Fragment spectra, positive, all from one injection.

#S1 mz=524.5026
86.097 / 2 "C5H12N+"
123.120 / 3
125.000 / 2
135.116 / 2 "C10H15+"
250.254 / 3 "C17H32N+"
251.244 / 3
268.265 / 2 "C17H34NO+"
270.279 / 6 "C17H36NO+"
271.283 / 4
280.264 / 16 "C18H34NO+"
281.267 / 6
283.285 / 2
298.275 / 17 "C18H36NO2+"
299.282 / 6
300.281 / 4
506.491 / 2 "C33H64NO2+ (loss of H2O)"
522.612 / 3
524.506 / 100 "C33H66NO3+ precursor"
Probably Cer 33:1;O2, C33H65NO3, as [M+H]+. Retention time: 12.3 min.

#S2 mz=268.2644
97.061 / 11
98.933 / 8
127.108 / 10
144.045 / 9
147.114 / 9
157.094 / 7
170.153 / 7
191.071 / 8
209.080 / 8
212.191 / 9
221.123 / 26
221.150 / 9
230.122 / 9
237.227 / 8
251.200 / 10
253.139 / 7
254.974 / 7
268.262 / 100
Tentative composition C17H34NO+. A better scan would help confirm this. Retention time: 9.0 min.

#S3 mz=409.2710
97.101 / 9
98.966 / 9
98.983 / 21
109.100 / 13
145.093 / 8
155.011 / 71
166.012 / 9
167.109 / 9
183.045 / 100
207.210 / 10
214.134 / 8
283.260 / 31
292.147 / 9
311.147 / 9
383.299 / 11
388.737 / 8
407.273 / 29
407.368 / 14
Low-mass fragments fit 97.101 C7H13+. Retention time: 8.8 min.

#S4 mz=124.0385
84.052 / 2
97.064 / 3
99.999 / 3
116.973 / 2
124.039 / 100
Tentative composition C6H6NO2+. A better scan would help confirm this. Retention time: 10.7 min.

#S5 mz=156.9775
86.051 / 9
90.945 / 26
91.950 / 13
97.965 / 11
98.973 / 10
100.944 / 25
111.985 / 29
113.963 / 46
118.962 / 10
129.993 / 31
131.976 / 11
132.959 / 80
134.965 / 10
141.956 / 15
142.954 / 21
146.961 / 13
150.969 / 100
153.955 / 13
Likely inorganic or metal-containing ion. Retention time: 15.0 min.

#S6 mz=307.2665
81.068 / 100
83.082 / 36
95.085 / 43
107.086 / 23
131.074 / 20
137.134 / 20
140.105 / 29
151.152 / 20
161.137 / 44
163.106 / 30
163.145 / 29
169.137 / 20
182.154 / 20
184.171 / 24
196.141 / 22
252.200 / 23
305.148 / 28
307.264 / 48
The ion is C20H35O2+. A better scan would help confirm this. Some main peaks are unassigned, so the spectrum may be mixed. Retention time: 10.2 min.

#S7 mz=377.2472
81.073 / 8
95.082 / 7
97.098 / 13
98.983 / 32 "H4O4P+"
121.099 / 9
125.135 / 10
137.002 / 21
155.010 / 100 "C3H8O5P+"
163.105 / 8
165.090 / 11 "C10H13O2+"
166.085 / 12
177.179 / 10
191.129 / 8
223.245 / 16
277.103 / 8
293.157 / 10
347.294 / 9
369.301 / 10
Likely formula C19H37O5P ([M+H]+, ion C19H38O5P+). Retention time: 9.4 min.
Ranked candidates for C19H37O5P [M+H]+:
- CCCCCCC=CCCCCCCCCOCC1COP(=O)(O)O1, p=38%
- none of these, p=62%

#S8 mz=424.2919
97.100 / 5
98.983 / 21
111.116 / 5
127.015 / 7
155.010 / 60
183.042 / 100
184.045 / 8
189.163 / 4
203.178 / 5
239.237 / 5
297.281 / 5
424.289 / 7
Low-mass fragments fit 111.116 C8H15+, 97.100 C7H13+. Retention time: 9.4 min.

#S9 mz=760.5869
124.999 / 4 "C2H6O4P+"
184.075 / 100
185.079 / 6
756.549 / 6
757.558 / 8
760.584 / 55 "C42H83NO8P+ precursor"
Likely formula C42H82NO8P ([M+H]+, ion C42H83NO8P+). Retention time: 14.6 min.

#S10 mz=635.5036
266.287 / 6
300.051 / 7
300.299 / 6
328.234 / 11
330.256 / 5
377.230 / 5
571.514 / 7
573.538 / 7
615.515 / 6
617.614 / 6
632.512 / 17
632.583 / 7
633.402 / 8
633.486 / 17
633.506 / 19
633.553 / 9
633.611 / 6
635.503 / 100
Tentative composition C40H68NaO4+. This ion alone may not settle the call. Retention time: 13.1 min.

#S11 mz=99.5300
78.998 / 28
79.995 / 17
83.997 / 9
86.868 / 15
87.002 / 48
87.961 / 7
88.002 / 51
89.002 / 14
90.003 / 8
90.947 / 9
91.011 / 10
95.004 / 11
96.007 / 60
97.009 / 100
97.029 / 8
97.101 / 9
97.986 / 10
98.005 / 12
Unassigned. Retention time: 14.8 min.

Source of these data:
Organism: Mus musculus
Mass spectrometer: maXis
Preparation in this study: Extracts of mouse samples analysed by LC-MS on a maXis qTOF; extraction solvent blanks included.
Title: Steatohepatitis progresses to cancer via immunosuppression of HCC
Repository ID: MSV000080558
